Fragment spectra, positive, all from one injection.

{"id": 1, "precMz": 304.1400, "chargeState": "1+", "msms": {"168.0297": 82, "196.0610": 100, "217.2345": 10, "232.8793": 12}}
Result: Ion formula C13H22NO7+; adduct and structure open. Another ion of the same compound would help confirm this. Much of the strong signal is not assigned to this ion. RT = 4.6 min Energy setting: 30.

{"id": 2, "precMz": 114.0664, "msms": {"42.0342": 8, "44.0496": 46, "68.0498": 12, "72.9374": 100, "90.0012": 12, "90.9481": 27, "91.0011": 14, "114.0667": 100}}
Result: Best ion formula, uncertain: C4H8N3O+. The call may need more than this one scan. The spectrum may be mixed. RT = 4.7 min Energy setting: 30.

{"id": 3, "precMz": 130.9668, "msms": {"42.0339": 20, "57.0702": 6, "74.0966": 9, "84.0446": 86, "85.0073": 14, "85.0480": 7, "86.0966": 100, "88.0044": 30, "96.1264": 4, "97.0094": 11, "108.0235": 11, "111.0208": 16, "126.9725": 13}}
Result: No confident formula. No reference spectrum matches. The spectrum may be mixed. RT = 4.7 min Energy setting: 30.

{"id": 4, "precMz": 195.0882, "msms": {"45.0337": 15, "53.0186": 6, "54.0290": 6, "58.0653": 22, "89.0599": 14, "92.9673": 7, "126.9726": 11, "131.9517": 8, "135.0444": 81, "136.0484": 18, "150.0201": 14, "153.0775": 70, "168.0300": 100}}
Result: Best ion formula, uncertain: C8H11N4O2+. RT = 4.7 min Energy setting: 30.

{"id": 5, "precMz": 130.0502, "msms": {"42.0340": [11, "C2H4N+ loss of C3H4O3"], "57.0701": 8, "59.0494": 2, "69.0702": 2, "74.0967": 8, "84.0446": [100, "C4H6NO+ loss of CH2O2"], "84.0810": 11, "85.0065": 3, "85.0400": 4, "85.0480": 3, "86.0966": 3, "87.0554": 4, "97.0082": 5, "108.0231": 18, "110.0203": 3, "111.0206": 6, "112.0759": 4, "120.0240": 4, "125.9615": 2, "126.9726": 7, "130.0503": [31, "C5H8NO3+ precursor"]}}
Result: Likely Pyroglutamic acid, O=C1CCC(C(=O)O)N1 (C5H7NO3, [M+H]+). Likely class: Carboxylic acids and derivatives. The spectrum may be mixed. RT = 4.7 min Energy setting: 30.
Possible structures for C5H7NO3 [M+H]+ (probability): Pyroglutamic acid, O=C1CCC(C(=O)O)N1 (0.72); none of these (0.28)

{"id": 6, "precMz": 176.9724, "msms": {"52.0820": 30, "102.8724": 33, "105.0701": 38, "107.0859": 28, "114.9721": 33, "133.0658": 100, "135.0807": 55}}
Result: Likely inorganic or metal-containing ion. A better scan would help confirm this. RT = 4.7 min Energy setting: 30.

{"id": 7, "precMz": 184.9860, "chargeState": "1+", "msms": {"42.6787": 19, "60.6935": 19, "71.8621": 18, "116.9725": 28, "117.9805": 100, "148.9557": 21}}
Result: Likely inorganic or metal-containing ion. A better scan would help confirm this. The spectrum may be mixed. RT = 4.7 min Energy setting: 30.

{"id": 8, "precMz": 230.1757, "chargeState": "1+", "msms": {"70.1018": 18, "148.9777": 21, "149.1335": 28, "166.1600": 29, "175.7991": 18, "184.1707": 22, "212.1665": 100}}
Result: Ion formula C12H24NO3+; adduct and structure open. A better scan would help confirm this. RT = 4.7 min Energy setting: 30.

{"id": 9, "precMz": 340.2315, "chargeState": "1+", "msms": {"178.1234": [100, "C11H16NO+"], "182.8070": 15, "273.2380": 17, "325.1530": 16}}
Result: Best ion formula, uncertain: C19H34NO2S+. A better scan would help confirm this. RT = 4.7 min Energy setting: 30.
Possible structures for C19H33NO2S [M+H]+ (probability): CCCCCCCSc1cc(OC)c(CCN(C)C)cc1OC (0.14); none of these (0.86)

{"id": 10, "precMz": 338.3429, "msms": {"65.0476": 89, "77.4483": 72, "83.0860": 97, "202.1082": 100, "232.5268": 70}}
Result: Ion formula C22H44NO+; adduct and structure open. A better scan would help confirm this. Much of the strong signal is not assigned to this ion. RT = 4.7 min Energy setting: 30.

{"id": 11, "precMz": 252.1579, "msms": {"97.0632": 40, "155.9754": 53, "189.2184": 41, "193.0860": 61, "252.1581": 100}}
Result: Ion formula C12H23NNaO3+; adduct and structure open. Another ion of the same compound would help confirm this. Much of the strong signal is not assigned to this ion. RT = 4.7 min Energy setting: 30.

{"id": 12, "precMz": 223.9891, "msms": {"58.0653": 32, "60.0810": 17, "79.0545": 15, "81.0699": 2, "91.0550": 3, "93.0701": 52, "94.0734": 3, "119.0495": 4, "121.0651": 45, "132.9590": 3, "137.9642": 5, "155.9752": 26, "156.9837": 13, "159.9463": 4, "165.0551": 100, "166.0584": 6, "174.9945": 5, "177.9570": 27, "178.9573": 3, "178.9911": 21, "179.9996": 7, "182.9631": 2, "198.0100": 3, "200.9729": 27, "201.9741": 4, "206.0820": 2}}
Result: No confident formula. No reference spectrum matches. The spectrum may be mixed. RT = 4.7 min Energy setting: 30.

{"id": 13, "precMz": 264.1579, "msms": {"57.0701": [5, "C4H9+"], "58.0653": [12, "C3H8N+"], "59.0494": [7, "C3H7O+"], "62.0602": [3, "C2H8NO+"], "67.0543": [4, "C5H7+"], "69.0701": [3, "C5H9+"], "81.0700": [12, "C6H9+"], "84.0809": [3, "C5H10N+"], "85.0649": [6, "C5H9O+"], "87.9430": 3, "95.0858": [4, "C7H11+"], "102.0918": [16, "C5H12NO+"], "123.1171": [14, "C9H15+"], "143.0947": 6, "145.0496": 5, "184.1334": [3, "C10H18NO2+ loss of C3H5NaO"], "193.1391": 7, "202.1071": 12, "245.1530": 3, "264.1579": [100, "C13H23NNaO3+ precursor"]}}
Result: Best ion formula, uncertain: C13H23NNaO3+. Another ion of the same compound would help confirm this. RT = 4.7 min Energy setting: 30.

{"id": 14, "precMz": 242.1758, "msms": {"54.9653": 52, "95.0860": [59, "C7H11+"], "135.9501": 50, "161.1322": [100, "C12H17+ loss of CH7NO3"]}}
Result: Best ion formula, uncertain: C13H24NO3+. RT = 4.7 min Energy setting: 30.

{"id": 15, "precMz": 347.2315, "msms": {"102.0922": [5, "C5H12NO+"], "123.1178": [9, "C9H15+"], "158.0887": 4, "202.1089": [8, "C10H15N2NaO+•"], "347.2316": [100, "C18H32N2NaO3+ precursor"]}}
Result: Best ion formula, uncertain: C18H32N2NaO3+. Another ion of the same compound would help confirm this. RT = 4.7 min Energy setting: 30.

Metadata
Organism: Chryseobacterium timonianum
Instrument: Thermo Orbitrap Exploris 120
Strain: isolate C5
Group: psychrophile
Material: sterilized milk culture
Treatment: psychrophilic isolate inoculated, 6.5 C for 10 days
Method: positive ion mode
This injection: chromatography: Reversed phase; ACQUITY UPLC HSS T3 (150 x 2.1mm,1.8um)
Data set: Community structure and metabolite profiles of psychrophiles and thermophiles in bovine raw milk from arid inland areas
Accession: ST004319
